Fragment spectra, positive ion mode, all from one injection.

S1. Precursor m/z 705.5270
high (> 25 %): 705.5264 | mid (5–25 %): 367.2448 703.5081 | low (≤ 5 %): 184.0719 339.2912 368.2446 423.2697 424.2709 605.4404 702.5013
Candidate ion formulas, none certain: C40H74NaO8+ (89% of fragment height). Retention time: 8.4 min.

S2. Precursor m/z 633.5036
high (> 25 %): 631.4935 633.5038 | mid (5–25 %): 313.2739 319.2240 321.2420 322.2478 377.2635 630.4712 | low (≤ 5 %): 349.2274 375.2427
Ion formula probably C37H68NaO6+. Retention time: 9.2 min.

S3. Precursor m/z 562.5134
high (> 25 %): 264.2676 [C18H34N+] | mid (5–25 %): 252.2645 265.2683 282.2762 [C18H36NO+] 559.4335 560.4421 | low (≤ 5 %): 265.2357 266.2844 283.2785 560.5036
Ion formula probably C36H68NO3+. A better scan would help confirm this. Confidence 0.67. Retention time: 9.1 min.

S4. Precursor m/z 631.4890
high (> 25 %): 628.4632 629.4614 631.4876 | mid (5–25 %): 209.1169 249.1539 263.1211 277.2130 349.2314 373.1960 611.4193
Ion formula probably C39H67O6+. A better scan would help confirm this. Retention time: 8.9 min.

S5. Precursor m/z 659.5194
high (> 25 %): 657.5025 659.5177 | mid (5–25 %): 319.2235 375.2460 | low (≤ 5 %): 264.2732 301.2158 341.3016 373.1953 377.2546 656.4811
The ion is C39H72NaO6+. Retention time: 9.3 min.

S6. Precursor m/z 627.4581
high (> 25 %): 627.4560 [precursor] | mid (5–25 %): 311.2552 317.2072 349.2318 [C19H34NaO4+] 373.2034 373.2273 625.4413 | low (≤ 5 %): 263.1228 [C13H20NaO4+] 313.2708 [C19H37O3+] 374.2316
Ion formula probably C37H64NaO6+. Another ion of the same compound would help confirm this. Confidence 0.57. Retention time: 8.8 min.

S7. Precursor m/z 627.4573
high (> 25 %): 627.4576 [precursor] | mid (5–25 %): 263.1227 [C13H20NaO4+] 317.2066 373.2038 373.2292 625.4462 | low (≤ 5 %): 318.2097 349.2365 609.4443 [C37H62NaO5+ loss of H2O] 611.4232 [C36H60NaO6+ loss of CH4]
Ion formula probably C37H64NaO6+. Another ion of the same compound would help confirm this. Confidence 0.54. Retention time: 8.8 min.

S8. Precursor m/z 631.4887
high (> 25 %): 631.4888 [precursor] | mid (5–25 %): 313.2755 [C19H37O3+] 319.2214 [C18H32NaO3+] 629.4727 | low (≤ 5 %): 317.2045 [C18H30NaO3+] 321.2360 [C18H34NaO3+] 349.2336 373.2240 375.2523 [C21H36NaO4+] 377.2660
The ion is C37H68NaO6+. Class: Glycerolipids. Confidence 0.99. Retention time: 9.3 min.

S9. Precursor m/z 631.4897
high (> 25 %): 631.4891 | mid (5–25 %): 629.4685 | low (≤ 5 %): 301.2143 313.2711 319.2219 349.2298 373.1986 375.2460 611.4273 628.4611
The ion is C37H68NaO6+. Retention time: 8.9 min.

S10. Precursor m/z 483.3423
high (> 25 %): 483.3408 [precursor] | mid (5–25 %): 121.1021 [C9H13+] 173.1184 [C9H17O3+] 229.1424 [C12H21O4+] 313.2756 | low (≤ 5 %): 109.0992 [C8H13+] 147.1176 [C11H15+] 257.2484 [C16H33O2+] 342.3122 467.3618
Ion formula probably C26H47N2O6+. Another ion of the same compound would help confirm this. Confidence 0.63. Retention time: 8.4 min.

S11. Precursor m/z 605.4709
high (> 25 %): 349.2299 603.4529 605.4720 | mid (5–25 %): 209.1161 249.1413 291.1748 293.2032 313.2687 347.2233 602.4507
Ion formula probably C35H66NaO6+. A better scan would help confirm this. Retention time: 8.9 min.

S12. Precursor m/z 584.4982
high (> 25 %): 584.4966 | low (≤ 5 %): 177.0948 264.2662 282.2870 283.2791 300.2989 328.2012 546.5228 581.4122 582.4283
Ion formula probably C38H66NO3+. A better scan would help confirm this. Retention time: 9.1 min.

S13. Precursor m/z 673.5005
high (> 25 %): 347.2895 [C21H40NaO2+] 673.5002 [precursor] | mid (5–25 %): 335.2155 [C18H32NaO4+] 348.2931 391.2445 671.4861 | low (≤ 5 %): 336.2245 339.2901 349.2894 392.2449
Ion formula probably C39H70NaO7+. Retention time: 8.7 min.

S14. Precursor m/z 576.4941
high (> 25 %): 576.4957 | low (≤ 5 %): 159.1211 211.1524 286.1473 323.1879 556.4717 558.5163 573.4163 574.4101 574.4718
The ion is C34H67NNaO4+. Another ion of the same compound would help confirm this. Retention time: 9.1 min.

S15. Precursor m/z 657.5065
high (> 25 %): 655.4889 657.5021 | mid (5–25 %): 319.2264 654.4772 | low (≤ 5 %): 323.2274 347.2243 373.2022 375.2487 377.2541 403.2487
The ion is C39H70NaO6+. A better scan would help confirm this. Retention time: 9.0 min.

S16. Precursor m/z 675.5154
high (> 25 %): 675.5159 [precursor] | mid (5–25 %): 335.2177 673.5035 | low (≤ 5 %): 336.2264 341.3019 [C21H41O3+] 391.2422 [C21H36NaO5+] 535.3951 609.4449 610.4511 672.4862
Ion formula probably C39H72NaO7+. A better scan would help confirm this. Confidence 0.70. Retention time: 9.0 min.

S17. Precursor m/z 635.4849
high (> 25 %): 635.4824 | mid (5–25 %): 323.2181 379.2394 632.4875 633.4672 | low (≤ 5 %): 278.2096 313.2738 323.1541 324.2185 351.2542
Ion formula probably C38H67O7+. Another ion of the same compound would help confirm this. Retention time: 8.9 min.

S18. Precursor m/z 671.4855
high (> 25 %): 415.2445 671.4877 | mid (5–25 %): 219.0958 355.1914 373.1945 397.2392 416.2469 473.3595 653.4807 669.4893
Unassigned. Retention time: 9.3 min.

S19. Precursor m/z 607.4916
high (> 25 %): 277.2148 [C18H29O2+] 313.2724 [C19H37O3+] 349.2309 351.2503 [C21H35O4+] 605.4743 | mid (5–25 %): 151.1109 [C10H15O+] 179.1443 [C12H19O+] 293.2098 [C18H29O3+] 589.4830 [C37H65O5+ loss of H2O] 604.4639
Ion formula probably C37H67O6+. Confidence 0.80. Retention time: 9.1 min.

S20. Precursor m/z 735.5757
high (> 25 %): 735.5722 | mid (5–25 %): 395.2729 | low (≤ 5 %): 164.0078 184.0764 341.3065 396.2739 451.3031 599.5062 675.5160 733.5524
C42H80NaO8+; most likely C42H80O8 as [M+Na]+. No structure assigned. Retention time: 9.0 min.

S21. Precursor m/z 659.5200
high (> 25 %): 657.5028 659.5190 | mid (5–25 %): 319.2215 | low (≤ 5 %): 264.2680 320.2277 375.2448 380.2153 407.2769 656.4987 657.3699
The ion is C39H72NaO6+. Retention time: 9.3 min.

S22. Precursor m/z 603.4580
high (> 25 %): 603.4619 [precursor] | mid (5–25 %): 236.1603 291.1900 [C16H28NaO3+] 319.2265 347.2189 [C19H32NaO4+] 349.2332 601.4473 | low (≤ 5 %): 275.2082 313.2722 [C19H37O3+] 369.3481
Ion formula probably C35H64NaO6+. Class: Glycerolipids. A better scan would help confirm this. Confidence 0.78. Retention time: 9.0 min.

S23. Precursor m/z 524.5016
high (> 25 %): 250.2516 [C17H32N+] | mid (5–25 %): 238.2547 [C16H32N+] 251.2569 268.2625 [C17H34NO+] | low (≤ 5 %): 239.2549 252.2612 256.2584 257.2714 264.2613 269.2688
Probably Cer 33:1;O2, C33H65NO3, as [M+H]+. A better scan would help confirm this. Confidence 0.84. Retention time: 9.2 min.

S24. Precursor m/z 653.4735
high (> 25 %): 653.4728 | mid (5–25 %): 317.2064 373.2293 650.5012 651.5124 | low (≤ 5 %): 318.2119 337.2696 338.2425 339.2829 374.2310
Ion formula probably C39H66NaO6+. Another ion of the same compound would help confirm this. Retention time: 8.8 min.

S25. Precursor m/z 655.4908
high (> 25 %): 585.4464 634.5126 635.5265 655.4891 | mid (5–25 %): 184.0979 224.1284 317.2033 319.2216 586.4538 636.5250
Ion formula probably C39H68NaO6+. A better scan would help confirm this. Some main peaks are unassigned, so the spectrum may be mixed. Retention time: 9.3 min.

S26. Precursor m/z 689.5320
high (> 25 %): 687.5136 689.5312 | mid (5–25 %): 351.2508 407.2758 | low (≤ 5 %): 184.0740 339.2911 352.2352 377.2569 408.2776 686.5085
Ion formula probably C40H74NaO7+. A better scan would help confirm this. Retention time: 9.3 min.

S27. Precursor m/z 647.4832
high (> 25 %): 647.4836 [precursor] | mid (5–25 %): 335.2178 | low (≤ 5 %): 313.2711 [C19H37O3+] 336.2194 337.2362 391.2413 [C21H36NaO5+] 392.2444 507.3629 644.4501 645.4664
C37H68NaO7+; most likely C37H68O7 as [M+Na]+. No structure assigned. Confidence 0.72. Retention time: 8.7 min.

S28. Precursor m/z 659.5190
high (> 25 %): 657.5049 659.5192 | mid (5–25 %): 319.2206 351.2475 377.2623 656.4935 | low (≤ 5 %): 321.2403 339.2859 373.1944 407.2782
The ion is C39H72NaO6+. Retention time: 9.3 min.

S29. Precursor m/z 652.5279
high (> 25 %): 585.4428 634.5187 [C42H68NO3+ loss of H2O] 635.5219 | mid (5–25 %): 184.0987 317.2002 586.4470 636.5306 649.4575 649.4916 652.5224 [precursor]
Ion formula probably C42H70NO4+. Confidence 0.64. Retention time: 9.3 min.

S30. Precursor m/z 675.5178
high (> 25 %): 675.5153 [precursor] | mid (5–25 %): 335.2184 391.2471 [C21H36NaO5+] 673.5009 | low (≤ 5 %): 336.2261 369.3551 [C27H45+] 417.2598 [C23H38NaO5+] 535.3758 609.4495 672.4845
Ion formula probably C39H72NaO7+. A better scan would help confirm this. Confidence 0.70. Retention time: 9.0 min.

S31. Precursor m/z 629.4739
high (> 25 %): 629.4733 [precursor] | mid (5–25 %): 317.2069 373.2328 [C21H34NaO4+] | low (≤ 5 %): 313.2697 [C19H37O3+] 318.2101 319.2198 349.2300 [C19H34NaO4+] 374.2375 611.4219 627.4572
Ion formula probably C37H66NaO6+. Retention time: 9.1 min.

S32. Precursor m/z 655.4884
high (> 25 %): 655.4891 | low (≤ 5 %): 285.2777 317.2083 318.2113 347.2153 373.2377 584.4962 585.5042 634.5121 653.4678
Ion formula probably C39H68NaO6+. A better scan would help confirm this. Retention time: 9.1 min.

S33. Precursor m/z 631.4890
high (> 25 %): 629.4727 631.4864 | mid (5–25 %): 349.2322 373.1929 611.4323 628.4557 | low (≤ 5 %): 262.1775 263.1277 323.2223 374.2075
The ion is C37H68NaO6+. A better scan would help confirm this. Retention time: 8.9 min.

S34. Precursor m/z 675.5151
high (> 25 %): 673.5035 675.5140 [precursor] | mid (5–25 %): 333.2051 334.2094 335.2154 [C18H32NaO4+] 336.2111 341.3083 [C21H41O3+] 391.2448 [C21H36NaO5+] 672.4894 | low (≤ 5 %): 391.2106 [C20H32NaO6+]
Ion formula probably C39H72NaO7+. A better scan would help confirm this. Confidence 0.67. Retention time: 9.2 min.

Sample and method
Source given for the study: animalia
Mass spectrometer: maXis
Preparation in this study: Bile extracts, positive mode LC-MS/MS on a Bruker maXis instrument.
Method: positive mode LC-MS/MS, maXis
Material: bile
Title: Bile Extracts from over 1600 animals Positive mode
Tags: Bile Acids, Animals, Bile Salts
